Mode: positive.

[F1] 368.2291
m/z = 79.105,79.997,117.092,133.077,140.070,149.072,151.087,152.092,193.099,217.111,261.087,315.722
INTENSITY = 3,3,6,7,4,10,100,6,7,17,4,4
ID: By mass alone: 133.077 C8H9N2+, 117.092 C6H13O2+. Eluted at 3.5 min.

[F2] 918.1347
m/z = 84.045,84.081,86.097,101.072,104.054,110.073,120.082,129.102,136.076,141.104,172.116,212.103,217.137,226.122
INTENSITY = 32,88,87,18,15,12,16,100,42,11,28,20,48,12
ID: By mass alone: 101.072 C4H9N2O+, 86.097 C5H12N+, 84.081 C5H10N+, 84.045 C4H6NO+. Commonly read as 86.097 (leucine or isoleucine immonium), 84.081 (lysine or pipecolate immonium), 84.045 (glutamate or glutamine fragment), though other structures fit. Eluted at 3.7 min.

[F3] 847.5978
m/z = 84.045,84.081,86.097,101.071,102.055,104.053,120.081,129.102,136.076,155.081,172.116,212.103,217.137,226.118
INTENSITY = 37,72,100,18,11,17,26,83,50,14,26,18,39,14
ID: By mass alone: 120.081 C8H10N+, 102.055 C4H8NO2+, 101.071 C4H9N2O+, 86.097 C5H12N+, 84.081 C5H10N+, 84.045 C4H6NO+. Commonly read as 120.081 (phenylalanine immonium), 86.097 (leucine or isoleucine immonium), 84.081 (lysine or pipecolate immonium), though other structures fit. Eluted at 4.0 min.

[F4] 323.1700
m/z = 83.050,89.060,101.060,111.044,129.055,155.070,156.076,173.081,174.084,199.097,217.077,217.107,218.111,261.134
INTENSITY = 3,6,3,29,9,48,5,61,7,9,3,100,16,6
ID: Composition C14H27O8+; not identified further. Eluted at 5.5 min.

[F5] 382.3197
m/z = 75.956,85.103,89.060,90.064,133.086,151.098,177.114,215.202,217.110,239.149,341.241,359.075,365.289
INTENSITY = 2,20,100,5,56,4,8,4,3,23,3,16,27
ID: By mass alone: 89.060 C4H9O2+, 85.103 C6H13+. Commonly read as 89.060 (polyethylene glycol unit), though other structures fit. Eluted at 5.7 min.

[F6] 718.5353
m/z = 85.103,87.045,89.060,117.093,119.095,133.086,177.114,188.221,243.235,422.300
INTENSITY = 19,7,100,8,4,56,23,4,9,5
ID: [M+NH4]+ of C35H72O13; a weak lead is CCCCCCCCCCCOCCOCCOCCOCCOCCOCCOCCOCCOCCOCCOCCOCCO or something close to it. Eluted at 6.4 min.
Assigned peaks: m/z 133.086 C6H13O3+; m/z 117.093 C6H13O2+; m/z 89.060 C4H9O2+; m/z 87.045 C4H7O2+; m/z 85.103 C6H13+
Structure candidates for C35H72O13 [M+NH4]+, most likely first: CCCCCCCCCCCOCCOCCOCCOCCOCCOCCOCCOCCOCCOCCOCCOCCO (66%); other (34%)

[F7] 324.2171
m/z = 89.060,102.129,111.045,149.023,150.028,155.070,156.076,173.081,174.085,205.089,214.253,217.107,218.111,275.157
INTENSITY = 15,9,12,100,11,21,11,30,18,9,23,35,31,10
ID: Tentative composition C18H30NO4+. Eluted at 6.6 min.

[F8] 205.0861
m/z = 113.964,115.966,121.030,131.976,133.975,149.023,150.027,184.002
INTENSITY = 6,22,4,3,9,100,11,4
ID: Tentative composition C12H13O3+. Possibly formed in the source. Eluted at 6.7 min.
Assigned peaks: m/z 149.023 C8H5O3+ loss of C4H8

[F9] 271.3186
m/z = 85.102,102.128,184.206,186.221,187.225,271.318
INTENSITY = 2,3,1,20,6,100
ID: Unassigned. Eluted at 6.8 min.

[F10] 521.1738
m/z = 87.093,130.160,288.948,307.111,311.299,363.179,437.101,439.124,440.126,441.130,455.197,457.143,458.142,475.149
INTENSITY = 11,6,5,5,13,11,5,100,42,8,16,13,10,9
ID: By mass alone: 130.160 C8H20N+, 87.093 C4H11N2+. Eluted at 8.9 min.

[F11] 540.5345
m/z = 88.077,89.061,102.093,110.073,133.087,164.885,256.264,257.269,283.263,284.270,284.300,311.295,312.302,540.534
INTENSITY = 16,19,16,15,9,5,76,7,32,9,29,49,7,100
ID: By mass alone: 133.087 C6H13O3+, 88.077 C4H10NO+. Eluted at 9.1 min.

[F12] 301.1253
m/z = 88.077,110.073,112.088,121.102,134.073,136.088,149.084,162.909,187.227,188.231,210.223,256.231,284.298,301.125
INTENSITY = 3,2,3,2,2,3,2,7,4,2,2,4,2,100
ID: By mass alone: 121.102 C9H13+, 88.077 C4H10NO+. Eluted at 9.3 min.

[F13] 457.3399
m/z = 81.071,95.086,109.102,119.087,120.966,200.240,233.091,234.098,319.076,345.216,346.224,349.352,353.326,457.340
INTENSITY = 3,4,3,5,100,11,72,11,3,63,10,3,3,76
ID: Tentative composition C23H45N4O5+. The call may need more than this one scan. Eluted at 9.3 min.

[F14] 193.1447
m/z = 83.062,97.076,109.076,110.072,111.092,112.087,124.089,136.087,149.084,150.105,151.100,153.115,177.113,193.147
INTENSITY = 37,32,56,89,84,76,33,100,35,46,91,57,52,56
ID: Tentative composition C10H17N4+. Eluted at 9.6 min.
Assigned peaks: m/z 193.147 precursor; m/z 136.087 C7H10N3+ loss of C3H7N; m/z 112.087 C5H10N3+ loss of C5H7N; m/z 111.092 C6H11N2+ loss of C4H6N2; m/z 110.072 C5H8N3+ loss of C5H9N; m/z 109.076 C6H9N2+ loss of C4H8N2; m/z 97.076 C5H9N2+ loss of C5H8N2; m/z 83.062 C4H7N2+

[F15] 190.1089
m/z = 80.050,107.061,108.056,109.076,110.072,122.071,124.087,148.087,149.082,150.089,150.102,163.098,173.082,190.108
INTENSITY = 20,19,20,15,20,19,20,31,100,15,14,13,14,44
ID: Composition C9H12N5+; not identified further. Eluted at 9.7 min.

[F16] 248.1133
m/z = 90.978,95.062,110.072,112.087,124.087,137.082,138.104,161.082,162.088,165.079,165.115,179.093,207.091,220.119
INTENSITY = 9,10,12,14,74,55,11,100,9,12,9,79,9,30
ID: Tentative composition C11H14N5O2+. Eluted at 10.7 min.

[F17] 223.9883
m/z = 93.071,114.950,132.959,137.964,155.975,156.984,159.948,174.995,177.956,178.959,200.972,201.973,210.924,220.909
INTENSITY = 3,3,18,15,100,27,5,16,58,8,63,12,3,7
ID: Likely inorganic or metal-containing ion. Eluted at 11.9 min.

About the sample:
Organism or sample type: Homo sapiens
Instrument: Q Exactive
Preparation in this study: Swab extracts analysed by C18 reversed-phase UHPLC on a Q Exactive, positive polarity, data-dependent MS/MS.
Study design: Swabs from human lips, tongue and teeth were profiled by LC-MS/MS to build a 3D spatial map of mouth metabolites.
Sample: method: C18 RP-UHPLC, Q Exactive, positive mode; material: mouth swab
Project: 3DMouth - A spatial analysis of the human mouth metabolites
Tags: Human, Swab, Mouth, Teeth
